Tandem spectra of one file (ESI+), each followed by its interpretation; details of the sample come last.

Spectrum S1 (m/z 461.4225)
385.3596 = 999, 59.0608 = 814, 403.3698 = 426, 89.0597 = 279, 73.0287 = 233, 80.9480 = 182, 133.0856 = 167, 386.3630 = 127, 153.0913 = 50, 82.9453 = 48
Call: By mass alone: 89.0597 C4H9O2+, 73.0287 C3H5O2+, 59.0608 C2H7N2+. Often a marker: 89.0597 (polyethylene glycol unit); isomers are possible. Eluted at 5.3 min.

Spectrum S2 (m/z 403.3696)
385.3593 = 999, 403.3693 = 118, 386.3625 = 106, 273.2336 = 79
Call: Mass differences fit H2O to 385.3593. Likely formula C24H51O2P ([M+H]+, ion C24H52O2P+). Eluted at 5.3 min.

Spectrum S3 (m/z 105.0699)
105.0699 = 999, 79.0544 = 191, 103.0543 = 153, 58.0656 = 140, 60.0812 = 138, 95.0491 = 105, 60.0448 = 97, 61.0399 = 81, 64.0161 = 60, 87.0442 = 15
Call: Ion formula C8H9+; adduct and structure open. Possibly formed in the source. Eluted at 5.8 min.

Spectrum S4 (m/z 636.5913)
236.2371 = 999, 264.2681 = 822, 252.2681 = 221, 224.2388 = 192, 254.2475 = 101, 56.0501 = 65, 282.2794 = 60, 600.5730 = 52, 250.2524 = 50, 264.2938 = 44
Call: Assigned ions: 264.2681 C18H34N+, 254.2475 C16H32NO+, 252.2681 C17H34N+, 236.2371 C16H30N+. A weak lead: Cer 40:2;O3, C40H77NO4, [M+H]+. Eluted at 6.3 min.

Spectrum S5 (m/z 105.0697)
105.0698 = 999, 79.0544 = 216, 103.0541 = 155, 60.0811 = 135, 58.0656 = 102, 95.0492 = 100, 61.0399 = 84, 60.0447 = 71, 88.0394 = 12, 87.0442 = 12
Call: Ion formula C8H9+; adduct and structure open. Possibly formed in the source. Eluted at 6.3 min.

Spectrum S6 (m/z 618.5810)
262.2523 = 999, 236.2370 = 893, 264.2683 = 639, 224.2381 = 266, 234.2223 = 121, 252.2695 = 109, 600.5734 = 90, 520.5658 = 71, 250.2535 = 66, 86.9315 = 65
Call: A weak lead: Cer 40:3;O2, C40H75NO3, [M+H]+. Eluted at 6.3 min.

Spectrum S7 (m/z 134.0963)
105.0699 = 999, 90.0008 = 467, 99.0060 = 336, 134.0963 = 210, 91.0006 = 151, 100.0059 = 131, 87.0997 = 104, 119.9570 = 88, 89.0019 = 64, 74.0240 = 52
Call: Ion formula C9H12N+; adduct and structure open. Eluted at 6.3 min.

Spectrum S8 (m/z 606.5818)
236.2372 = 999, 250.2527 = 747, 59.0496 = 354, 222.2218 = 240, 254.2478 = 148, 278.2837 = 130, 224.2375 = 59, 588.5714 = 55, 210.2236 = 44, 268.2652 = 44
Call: Main product ions: 250.2527 C17H32N+, 236.2372 C16H30N+, 222.2218 C15H28N+, 59.0496 C3H7O+. A weak lead: Cer 39:2;O2, C39H75NO3, [M+H]+. Eluted at 6.4 min.

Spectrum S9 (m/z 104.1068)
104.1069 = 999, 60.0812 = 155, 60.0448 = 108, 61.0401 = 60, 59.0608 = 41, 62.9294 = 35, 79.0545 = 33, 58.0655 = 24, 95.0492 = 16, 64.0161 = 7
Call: Mass differences fit C2H6O to 58.0655. Fragments: 60.0812 C3H10N+, 60.0448 C2H6NO+, 58.0655 C3H8N+. Likely Choline, C[N+](C)(C)CCO (C5H14NO, [M]+). Likely class: Organonitrogen compounds. Eluted at 6.9 min.
Candidates for C5H14NO [M]+, with the chance of each: 80% Choline, C[N+](C)(C)CCO | 20% not listed

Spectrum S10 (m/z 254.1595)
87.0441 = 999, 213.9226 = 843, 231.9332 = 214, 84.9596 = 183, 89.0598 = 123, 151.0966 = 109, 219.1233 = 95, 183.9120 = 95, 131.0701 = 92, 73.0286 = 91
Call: Main product ions: 219.1233 C10H19O5+, 151.0966 C6H15O4+, 89.0598 C4H9O2+, 87.0441 C4H7O2+. Likely formula C10H20O6 ([M+NH4]+, ion C10H24NO6+). Some main peaks are unassigned, so the spectrum may be mixed. Eluted at 9.1 min.

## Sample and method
Source given for the study: environmental samples
Mass spectrometer: Q Exactive
Preparation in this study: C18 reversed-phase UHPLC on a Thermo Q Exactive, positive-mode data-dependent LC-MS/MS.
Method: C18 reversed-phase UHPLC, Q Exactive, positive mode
Study: EMP 500 Metabolomics
MassIVE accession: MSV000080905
